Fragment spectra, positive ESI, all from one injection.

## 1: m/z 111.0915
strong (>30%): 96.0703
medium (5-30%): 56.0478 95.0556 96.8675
Ion formula probably C6H11N2+. A better scan would help confirm this. Some main peaks are unassigned, so the spectrum may be mixed. Retention 10.2 min.

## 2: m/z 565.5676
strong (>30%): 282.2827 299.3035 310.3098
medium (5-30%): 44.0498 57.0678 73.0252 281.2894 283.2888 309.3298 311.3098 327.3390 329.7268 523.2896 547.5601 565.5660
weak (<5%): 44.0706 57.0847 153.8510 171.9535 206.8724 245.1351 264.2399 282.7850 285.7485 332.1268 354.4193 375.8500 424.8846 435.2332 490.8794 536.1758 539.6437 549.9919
Ion formula probably C36H73N2O2+. This spectrum alone may not be enough to confirm it. Retention 10.7 min.

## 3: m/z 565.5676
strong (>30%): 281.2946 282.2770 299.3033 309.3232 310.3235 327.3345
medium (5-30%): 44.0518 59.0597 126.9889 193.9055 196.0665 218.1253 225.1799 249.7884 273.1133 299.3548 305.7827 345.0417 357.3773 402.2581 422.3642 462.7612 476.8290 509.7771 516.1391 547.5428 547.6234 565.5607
[M+H]+ of C36H72N2O2; a weak lead is N-[2-(hexadecanoylamino)ethyl]octadecanamide, CCCCCCCCCCCCCCCCCC(=O)NCCNC(=O)CCCCCCCCCCCCCCC or something close to it. A better scan would help confirm this. Retention 9.9 min.
Assigned peaks: 565.5607 C36H73N2O2+ (precursor); 327.3345 C20H43N2O+; 299.3033 C18H39N2O+; 282.2770 C18H36NO+; 281.2946 C18H37N2+; 59.0597 C2H7N2+
Possible structures for C36H72N2O2 [M+H]+ (probability): 69% N-[2-(hexadecanoylamino)ethyl]octadecanamide, CCCCCCCCCCCCCCCCCC(=O)NCCNC(=O)CCCCCCCCCCCCCCC; 31% other

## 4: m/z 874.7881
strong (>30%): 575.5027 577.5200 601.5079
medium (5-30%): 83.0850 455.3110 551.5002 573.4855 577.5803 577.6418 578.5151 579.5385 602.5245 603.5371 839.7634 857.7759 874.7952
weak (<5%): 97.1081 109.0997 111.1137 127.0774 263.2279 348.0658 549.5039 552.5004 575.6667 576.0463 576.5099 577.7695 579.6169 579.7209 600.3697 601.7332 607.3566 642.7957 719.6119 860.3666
The ion is C55H104NO6+. A better scan would help confirm this. Retention 10.7 min.

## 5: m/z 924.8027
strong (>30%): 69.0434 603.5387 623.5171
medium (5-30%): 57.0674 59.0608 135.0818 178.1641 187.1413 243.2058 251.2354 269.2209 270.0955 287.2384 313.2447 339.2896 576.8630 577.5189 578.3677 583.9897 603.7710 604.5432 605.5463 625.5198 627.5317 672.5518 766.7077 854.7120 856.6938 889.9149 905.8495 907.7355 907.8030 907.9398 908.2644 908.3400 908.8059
The ion is C59H106NO6+. Retention 10.7 min.

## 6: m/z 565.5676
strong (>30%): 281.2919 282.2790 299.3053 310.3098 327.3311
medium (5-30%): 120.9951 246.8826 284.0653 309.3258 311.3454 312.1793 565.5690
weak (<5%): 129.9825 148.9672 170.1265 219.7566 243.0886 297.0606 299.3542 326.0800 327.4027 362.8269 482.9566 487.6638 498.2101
[M+H]+ of C36H72N2O2; probably N-[2-(hexadecanoylamino)ethyl]octadecanamide, CCCCCCCCCCCCCCCCCC(=O)NCCNC(=O)CCCCCCCCCCCCCCC or a near isomer. Likely class: Fatty Acyls. A better scan would help confirm this. Retention 10.3 min.
Assigned peaks: 565.5690 C36H73N2O2+ (precursor); 310.3098 C20H40NO+; 309.3258 C20H41N2+; 299.3053 C18H39N2O+; 282.2790 C18H36NO+
Possible structures for C36H72N2O2 [M+H]+ (probability): 74% N-[2-(hexadecanoylamino)ethyl]octadecanamide, CCCCCCCCCCCCCCCCCC(=O)NCCNC(=O)CCCCCCCCCCCCCCC; 26% other

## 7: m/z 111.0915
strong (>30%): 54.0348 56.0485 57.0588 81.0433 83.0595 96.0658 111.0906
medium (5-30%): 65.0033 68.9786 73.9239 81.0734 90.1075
Ion formula probably C6H11N2+. A better scan would help confirm this. Retention 10.7 min.

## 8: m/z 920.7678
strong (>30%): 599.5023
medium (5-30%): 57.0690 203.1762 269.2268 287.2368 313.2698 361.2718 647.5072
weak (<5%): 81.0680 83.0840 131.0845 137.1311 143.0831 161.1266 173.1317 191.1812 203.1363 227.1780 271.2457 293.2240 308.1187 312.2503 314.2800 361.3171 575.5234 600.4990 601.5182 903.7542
Likely formula C59H98O6 ([M+NH4]+, ion C59H102NO6+). Likely class: Glycerolipids. A better scan would help confirm this. Retention 9.9 min.
Assigned peaks: 647.5072 C39H69NO6+•; 599.5023 C39H67O4+; 361.2718 C23H37O3+; 287.2368 C20H31O+; 131.0845 C10H11+; 57.0690 C4H9+

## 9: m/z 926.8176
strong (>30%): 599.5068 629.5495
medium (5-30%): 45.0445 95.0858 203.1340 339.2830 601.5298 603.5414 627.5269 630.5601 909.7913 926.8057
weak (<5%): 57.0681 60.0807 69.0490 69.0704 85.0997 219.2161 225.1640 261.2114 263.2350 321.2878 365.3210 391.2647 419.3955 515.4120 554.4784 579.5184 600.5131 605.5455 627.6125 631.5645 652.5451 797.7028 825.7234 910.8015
Likely formula C59H104O6 ([M+NH4]+, ion C59H108NO6+). Retention 10.7 min.
Assigned peaks: 926.8057 C59H108NO6+ (precursor); 909.7913 C59H105O6+; 629.5495 C41H73O4+; 605.5455 C39H73O4+; 263.2350 C18H31O+; 95.0858 C7H11+

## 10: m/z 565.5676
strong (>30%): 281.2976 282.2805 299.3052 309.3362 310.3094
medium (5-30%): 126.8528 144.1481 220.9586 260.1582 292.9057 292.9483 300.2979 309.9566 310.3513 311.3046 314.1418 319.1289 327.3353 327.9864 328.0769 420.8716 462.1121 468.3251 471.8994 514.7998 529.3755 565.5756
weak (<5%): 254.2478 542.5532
Ion formula probably C36H73N2O2+. Retention 10.1 min.

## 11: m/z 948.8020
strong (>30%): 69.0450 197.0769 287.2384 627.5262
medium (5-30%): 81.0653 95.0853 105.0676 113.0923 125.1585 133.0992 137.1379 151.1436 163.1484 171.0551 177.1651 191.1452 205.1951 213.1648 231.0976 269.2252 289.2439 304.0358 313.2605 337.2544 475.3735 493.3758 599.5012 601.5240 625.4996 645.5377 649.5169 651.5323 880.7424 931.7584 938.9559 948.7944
The ion is C61H106NO6+. Retention 10.3 min.

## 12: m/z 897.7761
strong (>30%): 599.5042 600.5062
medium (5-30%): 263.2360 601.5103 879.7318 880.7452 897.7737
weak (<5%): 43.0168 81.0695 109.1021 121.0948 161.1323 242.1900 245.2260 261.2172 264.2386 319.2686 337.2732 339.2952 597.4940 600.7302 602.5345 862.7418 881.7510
Ion formula probably C57H102NO6+. Retention 9.8 min.

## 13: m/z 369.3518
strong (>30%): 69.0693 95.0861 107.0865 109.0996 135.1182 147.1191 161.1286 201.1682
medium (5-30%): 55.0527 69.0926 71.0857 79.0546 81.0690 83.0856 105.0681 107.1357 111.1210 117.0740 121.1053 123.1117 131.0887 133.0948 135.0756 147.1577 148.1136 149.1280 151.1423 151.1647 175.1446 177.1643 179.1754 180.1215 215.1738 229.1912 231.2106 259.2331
The ion is C27H45+. Some main peaks are unassigned, so the spectrum may be mixed. Retention 10.3 min.

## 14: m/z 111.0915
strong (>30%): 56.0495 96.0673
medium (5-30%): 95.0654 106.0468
Ion formula probably C6H11N2+. Retention 10.0 min.
Assigned peaks: 56.0495 C3H6N+

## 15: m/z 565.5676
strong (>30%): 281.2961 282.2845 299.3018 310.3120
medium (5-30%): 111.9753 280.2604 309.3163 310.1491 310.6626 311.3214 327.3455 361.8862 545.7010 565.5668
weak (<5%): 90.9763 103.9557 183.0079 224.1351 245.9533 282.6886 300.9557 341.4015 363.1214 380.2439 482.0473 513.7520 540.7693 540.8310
The ion is C36H73N2O2+. A better scan would help confirm this. Retention 10.5 min.

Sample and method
Organism: Canis lupus familiaris
Material: ileum contents (pooled)
Method: LC-QTOF CSH column, positive mode, MS/MS
Study: Metabolomics Workbench ST000328 - GNPS - Primary metabolites at different points along dog gastrointestinal tract (CSH chromatography)
